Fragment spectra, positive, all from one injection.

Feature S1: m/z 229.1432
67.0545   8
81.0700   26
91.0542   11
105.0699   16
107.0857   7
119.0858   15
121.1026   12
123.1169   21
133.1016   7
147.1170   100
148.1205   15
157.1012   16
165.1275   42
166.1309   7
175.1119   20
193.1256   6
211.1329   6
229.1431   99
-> Probably FA 12:2;O2, C12H20O4, as [M+H]+. Confidence 0.77. RT 3.6 min.
Fragment ions: 229.1431 precursor; 211.1329 C12H19O3+ (H2O lost); 175.1119 C12H15O+ (3 H2O lost); 165.1275 C11H17O+ (CH2O2 + H2O lost); 157.1012 C12H13+ (H8O4 lost); 147.1170 C11H15+ (CH6O4 lost); 133.1016 C10H13+ (C2H8O4 lost); 123.1169 C9H15+; 119.0858 C9H11+; 107.0857 C8H11+; 105.0699 C8H9+; 91.0542 C7H7+; 81.0700 C6H9+; 67.0545 C5H7+

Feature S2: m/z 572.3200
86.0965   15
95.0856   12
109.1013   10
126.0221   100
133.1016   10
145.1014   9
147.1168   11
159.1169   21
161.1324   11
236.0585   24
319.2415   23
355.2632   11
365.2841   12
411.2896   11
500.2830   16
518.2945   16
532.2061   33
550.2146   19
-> Ion formula probably C29H50NO8S+. A better scan would help confirm this. Confidence 0.57. RT 3.6 min.
Fragment ions: 518.2945 C29H44NO5S+ (3 H2O lost); 500.2830 C29H42NO4S+ (H8O4 lost); 411.2896 C27H39O3+; 365.2841 C26H37O+; 355.2632 C24H35O2+; 236.0585 C8H14NO5S+; 161.1324 C12H17+; 159.1169 C12H15+; 147.1168 C11H15+; 145.1014 C11H13+; 133.1016 C10H13+; 126.0221 C2H8NO3S+; 109.1013 C8H13+; 95.0856 C7H11+; 86.0965 C5H12N+

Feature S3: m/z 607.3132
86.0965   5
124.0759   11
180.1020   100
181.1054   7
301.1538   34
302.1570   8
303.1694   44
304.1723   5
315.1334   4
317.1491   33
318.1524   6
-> Ion formula probably C33H43N4O7+. Class: Tetrapyrroles and derivatives. Confidence 0.76. RT 3.5 min.
Fragment ions: 317.1491 C17H21N2O4+; 315.1334 C17H19N2O4+; 303.1694 C17H23N2O3+; 301.1538 C17H21N2O3+; 180.1020 C10H14NO2+; 124.0759 C7H10NO+; 86.0965 C5H12N+

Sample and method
Organism: Mus musculus
Instrument: Q Exactive
Time: age 15.5 weeks
Health: obstructive sleep apnea model
Material: feces
Genotype: Ldlr knockout
Medium: high-fat diet
Method: RPLC positive mode Q Exactive
Treatment: intermittent hypoxia and hypercapnia
Project: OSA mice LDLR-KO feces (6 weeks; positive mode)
